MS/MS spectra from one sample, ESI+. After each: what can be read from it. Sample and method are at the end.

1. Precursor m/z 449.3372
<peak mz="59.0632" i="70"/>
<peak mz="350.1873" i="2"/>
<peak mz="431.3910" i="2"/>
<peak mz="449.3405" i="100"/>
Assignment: Tentative composition C26H45N2O4+. This scan alone may not settle the call. RT = 3.6 min

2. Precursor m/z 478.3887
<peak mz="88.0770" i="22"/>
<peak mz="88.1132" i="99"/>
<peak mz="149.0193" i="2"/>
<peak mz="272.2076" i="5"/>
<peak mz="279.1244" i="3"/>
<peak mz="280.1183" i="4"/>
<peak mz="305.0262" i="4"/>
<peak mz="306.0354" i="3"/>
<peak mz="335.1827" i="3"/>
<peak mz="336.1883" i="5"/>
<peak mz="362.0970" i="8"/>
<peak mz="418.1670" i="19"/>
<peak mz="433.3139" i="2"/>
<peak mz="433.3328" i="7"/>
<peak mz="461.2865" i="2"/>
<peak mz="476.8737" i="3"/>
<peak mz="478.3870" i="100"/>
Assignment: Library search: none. Ranked ion formulas (unconfirmed): C29H52NO4+, score 0.10. By mass alone: 88.1132 C5H14N+. RT = 5.0 min

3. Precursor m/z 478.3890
<peak mz="88.0775" i="14"/>
<peak mz="88.1134" i="100"/> C5H14N+
<peak mz="418.8191" i="5"/>
<peak mz="427.3312" i="4"/>
<peak mz="427.8274" i="13"/>
<peak mz="478.3890" i="72"/> precursor
Assignment: Tentative composition C29H52NO4+. This scan alone may not settle the call. Estimated probability 0.88. RT = 8.4 min

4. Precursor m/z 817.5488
<peak mz="163.1091" i="2"/> C6H15N2O3+
<peak mz="184.0751" i="5"/> C10H8N4+•
<peak mz="217.1542" i="4"/>
<peak mz="219.1746" i="33"/> C15H23O+
<peak mz="336.1896" i="4"/>
<peak mz="346.1801" i="4"/>
<peak mz="564.3398" i="15"/>
<peak mz="576.2713" i="7"/> C32H38N3O7+
<peak mz="632.3327" i="17"/> C36H46N3O7+
<peak mz="660.4090" i="3"/>
<peak mz="688.3957" i="11"/> C40H54N3O7+
<peak mz="688.4177" i="3"/>
<peak mz="744.4560" i="5"/>
<peak mz="757.5007" i="5"/>
<peak mz="759.5701" i="14"/>
<peak mz="782.5265" i="2"/>
<peak mz="800.5374" i="3"/>
<peak mz="817.5483" i="100"/> precursor
Assignment: Tentative composition C48H73N4O7+. Likely class: Benzene and substituted derivatives. This scan alone may not settle the call. Estimated probability 0.73. RT = 5.3 min

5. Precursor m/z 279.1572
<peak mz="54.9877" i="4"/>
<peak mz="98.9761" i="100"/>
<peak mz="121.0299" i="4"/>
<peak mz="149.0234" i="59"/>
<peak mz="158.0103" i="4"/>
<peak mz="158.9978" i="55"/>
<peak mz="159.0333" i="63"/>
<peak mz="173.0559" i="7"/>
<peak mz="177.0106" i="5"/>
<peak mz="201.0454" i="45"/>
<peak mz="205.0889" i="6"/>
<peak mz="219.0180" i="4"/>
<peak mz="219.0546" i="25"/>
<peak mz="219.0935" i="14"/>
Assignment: Reads as calcium adduct ion (CaC10H27N2O4+). Estimated probability 0.73. RT = 7.8 min

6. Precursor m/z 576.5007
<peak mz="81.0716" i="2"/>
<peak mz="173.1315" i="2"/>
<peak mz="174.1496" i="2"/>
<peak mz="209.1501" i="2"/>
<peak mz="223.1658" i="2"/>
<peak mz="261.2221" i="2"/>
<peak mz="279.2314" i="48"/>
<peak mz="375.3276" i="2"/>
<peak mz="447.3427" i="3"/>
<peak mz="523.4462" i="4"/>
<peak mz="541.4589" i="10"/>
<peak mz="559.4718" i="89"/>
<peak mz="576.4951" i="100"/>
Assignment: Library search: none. Ranked ion formulas (unconfirmed): C36H66NO4+, score 0.91. If right, neutral C36H62O4, [M+NH4]+. If C36H66NO4+: assigned ions: 559.4718 C36H63O4+, 279.2314 C18H31O2+. RT = 4.0 min

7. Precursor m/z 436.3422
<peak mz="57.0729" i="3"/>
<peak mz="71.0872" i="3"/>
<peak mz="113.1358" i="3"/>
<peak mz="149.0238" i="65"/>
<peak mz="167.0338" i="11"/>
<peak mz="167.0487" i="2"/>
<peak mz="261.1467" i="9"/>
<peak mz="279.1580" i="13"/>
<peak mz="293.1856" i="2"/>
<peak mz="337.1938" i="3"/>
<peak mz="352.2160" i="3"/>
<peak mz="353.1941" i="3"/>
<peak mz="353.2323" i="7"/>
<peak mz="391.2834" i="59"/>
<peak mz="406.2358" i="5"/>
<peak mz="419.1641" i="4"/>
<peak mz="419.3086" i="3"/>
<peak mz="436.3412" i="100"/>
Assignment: Tentative composition C26H46NO4+. This spectrum alone may not be enough to confirm it. RT = 5.1 min

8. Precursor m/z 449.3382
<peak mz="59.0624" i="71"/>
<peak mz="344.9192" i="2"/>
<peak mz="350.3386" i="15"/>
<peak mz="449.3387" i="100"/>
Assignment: Tentative composition C29H46NaO2+. This ion alone may not settle the call. RT = 4.9 min

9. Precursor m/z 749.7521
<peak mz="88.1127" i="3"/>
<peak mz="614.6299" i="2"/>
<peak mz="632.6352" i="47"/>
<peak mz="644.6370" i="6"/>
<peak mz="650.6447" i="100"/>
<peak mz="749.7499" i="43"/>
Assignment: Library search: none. Ranked ion formulas (unconfirmed): C48H97N2O3+, score 0.24. RT = 8.6 min

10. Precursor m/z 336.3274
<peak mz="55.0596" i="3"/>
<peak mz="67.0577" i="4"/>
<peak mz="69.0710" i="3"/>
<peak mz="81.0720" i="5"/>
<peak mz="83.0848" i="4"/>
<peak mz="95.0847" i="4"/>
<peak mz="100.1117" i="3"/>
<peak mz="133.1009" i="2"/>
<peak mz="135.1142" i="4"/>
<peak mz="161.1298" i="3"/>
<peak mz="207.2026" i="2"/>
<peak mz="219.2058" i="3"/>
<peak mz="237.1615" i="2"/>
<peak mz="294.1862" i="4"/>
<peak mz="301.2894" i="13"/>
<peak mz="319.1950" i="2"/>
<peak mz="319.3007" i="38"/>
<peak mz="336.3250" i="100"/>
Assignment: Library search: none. Ranked ion formulas (unconfirmed): C22H42NO+, score 0.84. If right, neutral C22H41NO, [M+H]+. If C22H42NO+: fragment formulas: 319.3007 C22H39O+, 301.2894 C22H37+, 133.1009 C10H13+, 100.1117 C6H14N+, 69.0710 C5H9+. Neutral losses: NH3 to 319.3007. RT = 4.0 min

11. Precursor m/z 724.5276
<peak mz="109.0973" i="1"/>
<peak mz="335.2587" i="5"/> C21H35O3+
<peak mz="337.2751" i="24"/> C21H37O3+
<peak mz="363.2863" i="1"/>
<peak mz="388.2627" i="14"/> C20H39NO4P+
<peak mz="390.2687" i="1"/>
<peak mz="390.2867" i="1"/>
<peak mz="460.2708" i="1"/>
<peak mz="460.2849" i="1"/>
<peak mz="583.5087" i="37"/> C39H67O3+
<peak mz="706.5429" i="1"/>
<peak mz="724.5276" i="100"/> precursor
Assignment: Tentatively the lipid PE O-36:5 (C41H74NO7P, [M+H]+). Estimated probability 0.59. RT = 6.4 min

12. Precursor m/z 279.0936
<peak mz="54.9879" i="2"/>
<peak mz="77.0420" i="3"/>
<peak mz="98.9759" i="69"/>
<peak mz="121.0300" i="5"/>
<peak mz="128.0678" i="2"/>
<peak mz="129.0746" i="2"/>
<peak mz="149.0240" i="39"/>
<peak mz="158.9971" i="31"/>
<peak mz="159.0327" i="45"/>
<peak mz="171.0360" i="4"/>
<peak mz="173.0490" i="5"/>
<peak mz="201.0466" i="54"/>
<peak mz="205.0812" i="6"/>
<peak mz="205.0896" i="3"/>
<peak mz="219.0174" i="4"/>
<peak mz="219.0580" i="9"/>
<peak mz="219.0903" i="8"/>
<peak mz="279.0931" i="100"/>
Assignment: The ion is C18H16OP+. Much of the strong signal is not assigned to this ion. RT = 5.1 min

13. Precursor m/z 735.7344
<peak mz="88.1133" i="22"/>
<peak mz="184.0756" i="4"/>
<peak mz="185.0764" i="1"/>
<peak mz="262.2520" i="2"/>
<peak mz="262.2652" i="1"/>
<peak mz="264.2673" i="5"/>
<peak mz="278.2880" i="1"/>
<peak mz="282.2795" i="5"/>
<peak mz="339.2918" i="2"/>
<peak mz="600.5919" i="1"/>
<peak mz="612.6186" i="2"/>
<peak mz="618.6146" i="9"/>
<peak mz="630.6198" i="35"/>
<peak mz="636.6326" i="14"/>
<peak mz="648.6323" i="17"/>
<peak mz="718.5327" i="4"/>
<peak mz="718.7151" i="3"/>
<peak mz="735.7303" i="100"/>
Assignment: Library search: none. Ranked ion formulas (unconfirmed): C47H95N2O3+, score 0.19. By mass alone: 88.1133 C5H14N+. RT = 8.5 min

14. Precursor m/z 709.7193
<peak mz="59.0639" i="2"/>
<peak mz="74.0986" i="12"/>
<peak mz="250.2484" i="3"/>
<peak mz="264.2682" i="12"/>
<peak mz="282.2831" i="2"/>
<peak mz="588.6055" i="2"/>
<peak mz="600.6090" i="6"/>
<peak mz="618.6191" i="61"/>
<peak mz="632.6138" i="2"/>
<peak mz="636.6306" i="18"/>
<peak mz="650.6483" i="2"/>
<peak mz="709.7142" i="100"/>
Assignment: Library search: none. Ranked ion formulas (unconfirmed): C45H93N2O3+, score 0.10. RT = 8.6 min

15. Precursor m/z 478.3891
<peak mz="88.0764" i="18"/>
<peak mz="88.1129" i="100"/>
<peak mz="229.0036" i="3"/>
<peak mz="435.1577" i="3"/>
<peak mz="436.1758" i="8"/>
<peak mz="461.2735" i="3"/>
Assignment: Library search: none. Ranked ion formulas (unconfirmed): C29H52NO4+, score 0.70. If C29H52NO4+: fragment formulas: 88.1129 C5H14N+, 88.0764 C4H10NO+. RT = 3.9 min

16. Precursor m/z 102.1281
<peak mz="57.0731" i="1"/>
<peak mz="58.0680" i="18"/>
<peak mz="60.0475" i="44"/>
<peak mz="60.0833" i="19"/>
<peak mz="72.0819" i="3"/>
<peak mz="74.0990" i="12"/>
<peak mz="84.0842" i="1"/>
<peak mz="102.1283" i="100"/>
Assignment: Tentative composition C6H16N+. RT = 8.2 min

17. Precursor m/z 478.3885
<peak mz="88.0759" i="18"/> C4H10NO+
<peak mz="88.0815" i="5"/>
<peak mz="88.1130" i="100"/> C5H14N+
<peak mz="419.3115" i="27"/>
<peak mz="478.3895" i="18"/> precursor
Assignment: The ion is C29H52NO4+. This scan alone may not settle the call. Estimated probability 0.94. RT = 7.6 min

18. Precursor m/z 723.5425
<peak mz="540.4764" i="21"/>
<peak mz="664.4697" i="34"/> C36H68NNaO6P+ (loss of C3H9N)
<peak mz="721.2311" i="1"/>
<peak mz="723.5421" i="100"/> precursor
Assignment: Tentatively the lipid SM 34:2;O2 (C39H77N2O6P, [M+Na]+). Estimated probability 0.55. RT = 5.2 min

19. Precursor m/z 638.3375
<peak mz="215.1438" i="5"/> C15H19O+
<peak mz="223.0519" i="7"/> C11H12O3P+
<peak mz="271.2064" i="11"/> C19H27O+
<peak mz="279.1151" i="10"/> C15H20O3P+
<peak mz="335.1776" i="16"/>
<peak mz="397.0618" i="5"/> C17H19O7P2+
<peak mz="433.1557" i="3"/>
<peak mz="453.1230" i="14"/> C21H27O7P2+
<peak mz="509.1851" i="30"/> C25H35O7P2+
<peak mz="565.2475" i="43"/> C29H43O7P2+ (loss of C4H11N)
<peak mz="619.3317" i="3"/>
<peak mz="621.3101" i="100"/> C33H51O7P2+ (loss of NH3)
<peak mz="622.3564" i="3"/>
<peak mz="622.7506" i="4"/>
<peak mz="622.9546" i="3"/>
<peak mz="623.3201" i="7"/>
<peak mz="623.5330" i="2"/>
<peak mz="638.3362" i="10"/> precursor
Assignment: Tentative composition C33H54NO7P2+. Estimated probability 0.59. RT = 4.6 min.
Ranked candidates for C33H50O7P2 [M+NH4]+: CC(C)(C)c1ccc(OP2OCC3(CO2)COP(=O)(Oc2ccc(C(C)(C)C)cc2C(C)(C)C)OC3)c(C(C)(C)C)c1: 0.39; not listed: 0.61

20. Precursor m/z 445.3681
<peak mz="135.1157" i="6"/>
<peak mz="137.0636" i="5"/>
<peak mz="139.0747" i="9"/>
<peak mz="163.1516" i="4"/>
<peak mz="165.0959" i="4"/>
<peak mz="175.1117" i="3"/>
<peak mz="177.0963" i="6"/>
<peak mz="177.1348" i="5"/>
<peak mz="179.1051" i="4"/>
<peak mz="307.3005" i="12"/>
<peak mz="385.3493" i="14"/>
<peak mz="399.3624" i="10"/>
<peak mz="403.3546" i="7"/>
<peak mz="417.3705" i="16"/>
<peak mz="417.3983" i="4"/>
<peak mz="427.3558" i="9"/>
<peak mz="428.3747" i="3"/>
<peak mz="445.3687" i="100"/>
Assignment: Tentative composition C29H49O3+. RT = 5.7 min

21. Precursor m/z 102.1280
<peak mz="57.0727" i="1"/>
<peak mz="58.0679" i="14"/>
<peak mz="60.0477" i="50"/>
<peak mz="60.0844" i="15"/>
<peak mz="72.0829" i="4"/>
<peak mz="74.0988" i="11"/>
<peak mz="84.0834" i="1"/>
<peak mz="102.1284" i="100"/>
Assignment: Tentative composition C6H16N+. RT = 8.0 min

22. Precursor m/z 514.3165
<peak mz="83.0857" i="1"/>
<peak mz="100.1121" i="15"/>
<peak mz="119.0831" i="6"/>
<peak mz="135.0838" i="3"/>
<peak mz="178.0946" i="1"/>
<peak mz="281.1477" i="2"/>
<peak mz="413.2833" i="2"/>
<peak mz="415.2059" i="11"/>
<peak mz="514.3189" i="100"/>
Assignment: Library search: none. Formula: undetermined. By mass alone: 100.1121 C6H14N+, 83.0857 C6H11+. RT = 3.7 min

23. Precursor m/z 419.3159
<peak mz="57.0741" i="9"/>
<peak mz="71.0867" i="18"/> C5H11+
<peak mz="85.1019" i="17"/> C6H13+
<peak mz="121.0251" i="2"/>
<peak mz="127.1478" i="16"/> C9H19+
<peak mz="149.0229" i="53"/> C8H5O3+
<peak mz="167.0320" i="4"/>
<peak mz="275.1666" i="22"/> C17H23O3+
<peak mz="293.1705" i="11"/>
<peak mz="419.3175" i="100"/> precursor
Assignment: Ion C26H43O4+, likely [M+H]+ of C26H42O4; structure open. This scan alone may not settle the call. Estimated probability 0.75. RT = 4.7 min

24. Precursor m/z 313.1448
<peak mz="91.0560" i="55"/>
<peak mz="113.1346" i="3"/>
<peak mz="149.0239" i="100"/> C8H5O3+
<peak mz="205.0847" i="22"/>
<peak mz="205.0969" i="5"/>
<peak mz="313.1417" i="34"/> precursor
Assignment: Likely Benzyl butyl phthalate, CCCCOC(=O)c1ccccc1C(=O)OCc1ccccc1 or a close isomer (C19H20O4, [M+H]+). This scan alone may not settle the call. Estimated probability 0.77. RT = 7.5 min.
Ranked candidates for C19H20O4 [M+H]+: Benzyl butyl phthalate, CCCCOC(=O)c1ccccc1C(=O)OCc1ccccc1: 0.77; not listed: 0.23

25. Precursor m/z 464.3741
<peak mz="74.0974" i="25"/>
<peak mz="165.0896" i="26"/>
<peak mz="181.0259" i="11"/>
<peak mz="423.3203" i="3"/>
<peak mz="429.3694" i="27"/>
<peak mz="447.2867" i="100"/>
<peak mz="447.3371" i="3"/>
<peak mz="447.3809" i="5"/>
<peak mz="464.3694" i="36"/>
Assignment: Tentative composition C28H50NO4+. This scan alone may not settle the call. Much of the strong signal is not assigned to this ion. RT = 3.6 min

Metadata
Species: Homo sapiens
Run details: treatment: rest; method: reversed-phase LC-MS, positive mode, QTOF; clinical group: scleroderma, low risk of PAH; material: plasma
Data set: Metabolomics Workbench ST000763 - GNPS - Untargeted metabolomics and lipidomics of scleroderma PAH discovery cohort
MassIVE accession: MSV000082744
